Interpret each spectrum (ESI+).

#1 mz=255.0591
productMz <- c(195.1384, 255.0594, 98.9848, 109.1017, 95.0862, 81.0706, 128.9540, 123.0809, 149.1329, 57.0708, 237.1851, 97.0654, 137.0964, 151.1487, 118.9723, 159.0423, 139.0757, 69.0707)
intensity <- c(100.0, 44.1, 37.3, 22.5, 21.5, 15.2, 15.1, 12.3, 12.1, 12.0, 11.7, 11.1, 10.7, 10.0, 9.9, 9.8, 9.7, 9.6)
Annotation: No confident match or formula. The spectrum may be mixed. tR 1418 s. Collision energy 27.5.

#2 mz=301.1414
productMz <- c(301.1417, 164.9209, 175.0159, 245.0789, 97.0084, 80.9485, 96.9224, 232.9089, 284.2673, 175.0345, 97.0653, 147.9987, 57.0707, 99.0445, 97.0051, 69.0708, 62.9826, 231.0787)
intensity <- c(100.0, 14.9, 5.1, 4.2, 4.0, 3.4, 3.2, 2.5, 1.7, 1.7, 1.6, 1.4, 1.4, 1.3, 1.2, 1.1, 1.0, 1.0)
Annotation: Tentative composition C16H22NaO4+. A better scan would help confirm this. tR 1419 s. Collision energy 27.5.

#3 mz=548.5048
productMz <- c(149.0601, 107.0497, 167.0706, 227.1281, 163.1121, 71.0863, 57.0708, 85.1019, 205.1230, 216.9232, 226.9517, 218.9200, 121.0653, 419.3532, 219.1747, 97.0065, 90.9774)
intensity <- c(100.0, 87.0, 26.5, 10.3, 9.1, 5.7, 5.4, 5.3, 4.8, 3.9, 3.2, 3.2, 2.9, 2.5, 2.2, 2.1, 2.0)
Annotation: Likely Irganox 1076, CCCCCCCCCCCCCCCCCCOC(=O)CCc1cc(C(C)(C)C)c(O)c(C(C)(C)C)c1 or a close isomer (C35H62O3, [M+NH4]+). Likely class: Fatty Acyls. tR 1419 s. Collision energy 27.5.
Chance of each structure for C35H62O3 [M+NH4]+: Irganox 1076, CCCCCCCCCCCCCCCCCCOC(=O)CCc1cc(C(C)(C)C)c(O)c(C(C)(C)C)c1 (0.83); other (0.17)
Assigned peaks: m/z 57.0708 C4H9+; m/z 71.0863 C5H11+; m/z 85.1019 C6H13+; m/z 107.0497 C7H7O+; m/z 149.0601 C9H9O2+; m/z 163.1121 C11H15O+; m/z 167.0706 C9H11O3+; m/z 205.1230 C13H17O2+

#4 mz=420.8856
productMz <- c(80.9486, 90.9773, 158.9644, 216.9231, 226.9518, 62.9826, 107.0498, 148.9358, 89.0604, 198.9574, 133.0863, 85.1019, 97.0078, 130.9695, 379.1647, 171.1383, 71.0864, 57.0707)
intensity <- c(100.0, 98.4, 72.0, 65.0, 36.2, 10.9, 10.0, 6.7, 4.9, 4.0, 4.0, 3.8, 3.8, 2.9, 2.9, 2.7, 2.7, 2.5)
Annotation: Reads as inorganic or metal-containing ion. tR 1419 s. Collision energy 27.5.

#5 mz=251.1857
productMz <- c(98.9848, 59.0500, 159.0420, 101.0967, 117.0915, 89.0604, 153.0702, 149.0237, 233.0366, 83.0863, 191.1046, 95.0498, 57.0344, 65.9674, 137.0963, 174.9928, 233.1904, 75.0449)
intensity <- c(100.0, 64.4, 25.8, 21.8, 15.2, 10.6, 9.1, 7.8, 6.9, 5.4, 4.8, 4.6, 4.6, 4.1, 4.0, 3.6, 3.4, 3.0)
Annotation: Ion C12H27O5+, likely [M+H]+ of C12H26O5; structure open. The spectrum may be mixed. tR 1419 s. Collision energy 27.5.

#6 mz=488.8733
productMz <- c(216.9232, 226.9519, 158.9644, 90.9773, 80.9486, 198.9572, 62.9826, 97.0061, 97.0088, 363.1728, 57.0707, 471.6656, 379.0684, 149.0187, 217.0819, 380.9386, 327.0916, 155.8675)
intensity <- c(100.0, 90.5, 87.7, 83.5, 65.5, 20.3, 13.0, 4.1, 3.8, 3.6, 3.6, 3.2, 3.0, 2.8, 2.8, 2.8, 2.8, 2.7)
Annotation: Reads as inorganic or metal-containing ion. tR 1419 s. Collision energy 27.5.

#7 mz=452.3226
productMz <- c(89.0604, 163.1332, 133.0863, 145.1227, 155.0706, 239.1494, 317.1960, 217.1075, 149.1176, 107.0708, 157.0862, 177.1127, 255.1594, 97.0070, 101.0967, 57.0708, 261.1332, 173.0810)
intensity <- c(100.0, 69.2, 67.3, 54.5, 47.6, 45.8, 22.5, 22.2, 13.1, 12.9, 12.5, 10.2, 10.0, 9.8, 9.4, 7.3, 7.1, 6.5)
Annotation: Likely Bis[2-(2-butoxyethoxy)ethyl] hexandioate, CCCCOCCOCCOC(=O)CCCCC(=O)OCCOCCOCCCC (C22H42O8, [M+NH4]+). tR 1420 s. Collision energy 27.5.
Chance of each structure for C22H42O8 [M+NH4]+: Bis[2-(2-butoxyethoxy)ethyl] hexandioate, CCCCOCCOCCOC(=O)CCCCC(=O)OCCOCCOCCCC (0.72); other (0.28)
Assigned peaks: m/z 57.0708 C4H9+ (piece *CCCC); m/z 89.0604 C4H9O2+; m/z 101.0967 C6H13O+ (piece *CCOCCCC); m/z 107.0708 C4H11O3+; m/z 133.0863 C6H13O3+; m/z 145.1227 C8H17O2+ (piece *CCOCCOCCCC); m/z 149.1176 C7H17O3+; m/z 155.0706 C8H11O3+; m/z 157.0862 C8H13O3+; m/z 163.1332 C8H19O3+ (piece *OCCOCCOCCCC); m/z 173.0810 C8H13O4+; m/z 177.1127 C8H17O4+; m/z 217.1075 C10H17O5+; m/z 239.1494 C10H23O6+

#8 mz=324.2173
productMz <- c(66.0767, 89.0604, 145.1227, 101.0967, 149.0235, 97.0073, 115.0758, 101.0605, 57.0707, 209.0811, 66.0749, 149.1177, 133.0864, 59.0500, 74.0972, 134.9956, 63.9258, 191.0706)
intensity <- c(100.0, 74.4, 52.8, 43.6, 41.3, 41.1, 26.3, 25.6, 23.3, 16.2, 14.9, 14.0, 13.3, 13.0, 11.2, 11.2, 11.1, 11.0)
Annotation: Ion formula C18H30NO4+; adduct and structure open. tR 1420 s. Collision energy 27.5.
Assigned peaks: m/z 57.0707 C4H9+; m/z 59.0500 C3H7O+; m/z 101.0605 C5H9O2+; m/z 101.0967 C6H13O+; m/z 115.0758 C6H11O2+; m/z 145.1227 C8H17O2+; m/z 149.0235 C8H5O3+; m/z 149.1177 C7H17O3+; m/z 209.0811 C11H13O4+

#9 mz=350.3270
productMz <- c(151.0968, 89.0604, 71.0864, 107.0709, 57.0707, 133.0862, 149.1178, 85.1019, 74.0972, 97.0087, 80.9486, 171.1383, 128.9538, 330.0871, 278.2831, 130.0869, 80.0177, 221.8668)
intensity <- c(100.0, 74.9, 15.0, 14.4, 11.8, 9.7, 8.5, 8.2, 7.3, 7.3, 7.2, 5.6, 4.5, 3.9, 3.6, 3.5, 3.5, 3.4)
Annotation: Tentatively 2-[2-(2-tridecoxyethoxy)ethoxy]ethanol, CCCCCCCCCCCCCOCCOCCOCCO or a related isomer (C19H40O4, [M+NH4]+). Likely class: Organooxygen compounds. tR 1420 s. Collision energy 27.5.
Chance of each structure for C19H40O4 [M+NH4]+: 2-[2-(2-tridecoxyethoxy)ethoxy]ethanol, CCCCCCCCCCCCCOCCOCCOCCO (0.55); 2-[2-[2-(11-methyldodecoxy)ethoxy]ethoxy]ethanol, CC(C)CCCCCCCCCCOCCOCCOCCO (0.07); other (0.38)
Assigned peaks: m/z 57.0707 C4H9+; m/z 71.0864 C5H11+; m/z 85.1019 C6H13+; m/z 107.0709 C4H11O3+; m/z 149.1178 C7H17O3+; m/z 151.0968 C6H15O4+; m/z 171.1383 C10H19O2+

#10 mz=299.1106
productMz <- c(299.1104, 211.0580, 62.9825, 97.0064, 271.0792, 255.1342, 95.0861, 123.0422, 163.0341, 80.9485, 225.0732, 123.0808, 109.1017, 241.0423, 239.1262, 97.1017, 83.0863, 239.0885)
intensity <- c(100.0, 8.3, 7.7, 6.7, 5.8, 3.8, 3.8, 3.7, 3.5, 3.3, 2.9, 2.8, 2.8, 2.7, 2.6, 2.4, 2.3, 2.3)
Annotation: Likely Triethyl citrate, CCOC(=O)CC(O)(CC(=O)OCC)C(=O)OCC (C12H20O7, [M+Na]+). Likely class: Carboxylic acids and derivatives. tR 1420 s. Collision energy 27.5.
Chance of each structure for C12H20O7 [M+Na]+: Triethyl citrate, CCOC(=O)CC(O)(CC(=O)OCC)C(=O)OCC (0.83); other (0.17)
Assigned peaks: m/z 83.0863 C6H11+; m/z 95.0861 C7H11+; m/z 97.1017 C7H13+; m/z 109.1017 C8H13+; m/z 123.0422 C5H8NaO2+; m/z 123.0808 C8H11O+; m/z 211.0580 C8H12NaO5+; m/z 225.0732 C9H14NaO5+; m/z 271.0792 C10H16NaO7+; m/z 299.1104 C12H20NaO7+ precursor

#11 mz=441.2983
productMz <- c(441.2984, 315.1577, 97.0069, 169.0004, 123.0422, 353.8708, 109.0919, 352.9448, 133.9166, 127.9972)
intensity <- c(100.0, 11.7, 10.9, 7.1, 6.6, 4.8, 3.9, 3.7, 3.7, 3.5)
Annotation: Tentative composition C26H42NaO4+. A better scan would help confirm this. tR 1421 s. Collision energy 27.5.

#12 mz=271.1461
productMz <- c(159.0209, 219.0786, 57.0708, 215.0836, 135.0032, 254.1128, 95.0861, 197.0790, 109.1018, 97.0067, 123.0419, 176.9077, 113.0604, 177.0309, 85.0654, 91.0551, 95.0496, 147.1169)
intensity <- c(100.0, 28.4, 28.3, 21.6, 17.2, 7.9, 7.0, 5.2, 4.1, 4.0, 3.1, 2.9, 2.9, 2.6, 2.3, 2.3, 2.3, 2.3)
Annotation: Tentative composition C14H24O3P+. The call may need more than this one scan. The spectrum may be mixed. tR 1421 s. Collision energy 27.5.
Chance of each structure for C14H23O3P [M+H]+: (2,4-ditert-butylphenyl) dihydrogen phosphite, CC(C)(C)c1ccc(OP(O)O)c(C(C)(C)C)c1 (0.23); other (0.77)
Assigned peaks: m/z 57.0708 C4H9+; m/z 95.0861 C7H11+; m/z 109.1018 C8H13+; m/z 159.0209 C6H8O3P+; m/z 215.0836 C10H16O3P+

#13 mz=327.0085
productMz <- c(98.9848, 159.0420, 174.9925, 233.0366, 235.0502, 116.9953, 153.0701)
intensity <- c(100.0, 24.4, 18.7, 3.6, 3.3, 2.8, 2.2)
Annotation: Tentative composition C9H19Cl3O4P+. tR 1421 s. Collision energy 27.5.

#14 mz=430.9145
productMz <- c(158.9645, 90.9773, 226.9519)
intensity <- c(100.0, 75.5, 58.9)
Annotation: Likely salt cluster ion: C6H6O12Na7+. tR 1421 s. Collision energy 27.5.

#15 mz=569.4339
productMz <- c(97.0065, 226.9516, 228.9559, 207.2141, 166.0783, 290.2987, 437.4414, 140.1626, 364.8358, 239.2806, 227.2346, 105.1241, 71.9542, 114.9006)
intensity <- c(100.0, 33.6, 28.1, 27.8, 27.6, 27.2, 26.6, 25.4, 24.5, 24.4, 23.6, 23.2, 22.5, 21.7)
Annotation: Ion formula C35H62KO3+; adduct and structure open. Another ion of the same compound would help confirm this. Some main peaks are unassigned, so the spectrum may be mixed. tR 1422 s. Collision energy 27.5.

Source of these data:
Organism or sample type: Homo sapiens
Mass spectrometer: Thermo Q Exactive Orbitrap
Study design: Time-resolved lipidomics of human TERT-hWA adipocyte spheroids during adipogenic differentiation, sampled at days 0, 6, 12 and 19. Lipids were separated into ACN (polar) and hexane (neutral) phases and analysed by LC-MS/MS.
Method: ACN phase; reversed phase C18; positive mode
Treatment: adipogenic differentiation cocktail
Strain: TERT-hWA
Material: Adipocyte spheroids
Time: day 19
Extract: ACN phase
Study: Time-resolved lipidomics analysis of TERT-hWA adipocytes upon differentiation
